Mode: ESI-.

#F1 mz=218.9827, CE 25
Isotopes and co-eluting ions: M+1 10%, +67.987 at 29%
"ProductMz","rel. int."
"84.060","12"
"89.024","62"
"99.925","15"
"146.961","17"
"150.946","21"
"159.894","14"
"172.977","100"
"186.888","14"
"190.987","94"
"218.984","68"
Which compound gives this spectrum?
Reads as inorganic or metal-containing ion. tR 17.2 min.

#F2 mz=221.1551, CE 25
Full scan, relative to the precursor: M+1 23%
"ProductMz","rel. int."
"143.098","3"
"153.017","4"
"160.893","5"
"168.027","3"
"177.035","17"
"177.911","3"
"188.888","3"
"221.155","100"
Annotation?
Composition C14H21O2-; not identified further. May be an in-source fragment. tR 17.2 min.

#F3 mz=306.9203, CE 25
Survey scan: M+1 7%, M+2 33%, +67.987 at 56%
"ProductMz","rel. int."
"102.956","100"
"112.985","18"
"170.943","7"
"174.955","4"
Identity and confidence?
Reads as inorganic or metal-containing ion. A better scan would help confirm this. tR 17.2 min.

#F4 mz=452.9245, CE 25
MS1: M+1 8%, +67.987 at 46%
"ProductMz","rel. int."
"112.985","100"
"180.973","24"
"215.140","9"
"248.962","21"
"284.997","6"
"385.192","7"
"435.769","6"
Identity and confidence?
Reads as inorganic or metal-containing ion. tR 17.2 min.

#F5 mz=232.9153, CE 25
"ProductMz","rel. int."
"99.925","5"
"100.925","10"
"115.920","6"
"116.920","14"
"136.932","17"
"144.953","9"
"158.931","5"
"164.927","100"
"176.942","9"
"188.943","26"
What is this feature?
Reads as inorganic or metal-containing ion. The spectrum may be mixed. tR 17.2 min.

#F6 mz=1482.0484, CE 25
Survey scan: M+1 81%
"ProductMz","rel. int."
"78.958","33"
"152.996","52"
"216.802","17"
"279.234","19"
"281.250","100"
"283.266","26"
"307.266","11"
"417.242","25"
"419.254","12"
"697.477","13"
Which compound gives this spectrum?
Best ion formula, uncertain: C83H151O17P2-. tR 17.2 min.
Fragment ions: 152.996: C3H6O5P-; 279.234: C18H31O2-; 281.250: C18H33O2-; 283.266: C18H35O2-; 307.266: C20H35O2-; 417.242: C21H38O6P-

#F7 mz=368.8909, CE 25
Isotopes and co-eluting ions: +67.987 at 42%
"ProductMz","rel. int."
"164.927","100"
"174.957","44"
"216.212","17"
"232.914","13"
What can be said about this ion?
Reads as inorganic or metal-containing ion. tR 17.2 min.

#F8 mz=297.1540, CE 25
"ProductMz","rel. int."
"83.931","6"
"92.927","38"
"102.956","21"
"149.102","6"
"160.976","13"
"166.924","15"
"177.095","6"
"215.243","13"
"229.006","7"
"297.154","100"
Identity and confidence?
Reads as inorganic or metal-containing ion. The spectrum may be mixed. tR 17.2 min.

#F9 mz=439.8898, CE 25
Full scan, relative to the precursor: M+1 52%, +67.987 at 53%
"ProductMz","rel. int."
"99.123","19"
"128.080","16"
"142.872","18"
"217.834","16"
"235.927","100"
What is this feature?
Reads as inorganic or metal-containing ion. tR 17.2 min.

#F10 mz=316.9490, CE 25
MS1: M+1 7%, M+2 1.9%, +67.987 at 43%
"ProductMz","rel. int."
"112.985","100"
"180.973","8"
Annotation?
Likely salt cluster ion: C5HO6F6Na2-. tR 17.2 min.

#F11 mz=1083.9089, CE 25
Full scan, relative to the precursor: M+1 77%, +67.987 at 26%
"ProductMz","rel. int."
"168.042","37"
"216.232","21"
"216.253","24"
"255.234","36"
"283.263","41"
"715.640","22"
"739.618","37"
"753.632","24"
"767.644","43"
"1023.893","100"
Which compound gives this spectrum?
Ion C63H124N2O9P-, likely [M+HCOO]- of C62H123N2O7P; structure open. tR 17.2 min.

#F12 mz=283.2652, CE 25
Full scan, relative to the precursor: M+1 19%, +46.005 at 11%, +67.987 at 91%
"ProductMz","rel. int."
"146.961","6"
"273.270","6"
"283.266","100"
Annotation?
Composition C18H35O2-; not identified further. A better scan would help confirm this. tR 17.2 min.

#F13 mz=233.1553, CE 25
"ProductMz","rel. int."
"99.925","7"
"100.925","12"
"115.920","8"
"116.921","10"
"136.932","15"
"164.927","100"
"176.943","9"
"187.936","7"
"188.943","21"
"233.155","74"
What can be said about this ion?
Reads as inorganic or metal-containing ion. The spectrum may be mixed. tR 17.2 min.

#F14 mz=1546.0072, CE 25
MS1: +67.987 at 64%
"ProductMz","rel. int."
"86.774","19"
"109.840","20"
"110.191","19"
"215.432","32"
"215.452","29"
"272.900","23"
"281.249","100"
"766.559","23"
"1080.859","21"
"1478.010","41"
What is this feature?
A weak lead: CL 76:10, C85H146O17P2, [M+HCOO]-. Some main peaks are unassigned, so the spectrum may be mixed. tR 17.2 min.

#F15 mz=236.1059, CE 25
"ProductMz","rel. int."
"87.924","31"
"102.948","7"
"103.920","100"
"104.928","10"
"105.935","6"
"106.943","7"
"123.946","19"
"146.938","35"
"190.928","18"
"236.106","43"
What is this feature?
Reads as inorganic or metal-containing ion. The spectrum may be mixed. tR 17.2 min.

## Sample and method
Species: Homo sapiens
MS platform: ABI Sciex 6600 TripleTOF
Preparation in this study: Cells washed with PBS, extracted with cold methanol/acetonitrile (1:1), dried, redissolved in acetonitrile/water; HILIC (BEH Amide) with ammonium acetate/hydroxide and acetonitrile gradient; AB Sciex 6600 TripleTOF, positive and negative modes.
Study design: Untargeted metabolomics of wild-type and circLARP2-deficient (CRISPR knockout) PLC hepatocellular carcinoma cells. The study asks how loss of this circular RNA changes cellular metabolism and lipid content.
Genotype: wild type
Strain: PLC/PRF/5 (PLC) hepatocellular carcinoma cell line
Material: Cultured cells
This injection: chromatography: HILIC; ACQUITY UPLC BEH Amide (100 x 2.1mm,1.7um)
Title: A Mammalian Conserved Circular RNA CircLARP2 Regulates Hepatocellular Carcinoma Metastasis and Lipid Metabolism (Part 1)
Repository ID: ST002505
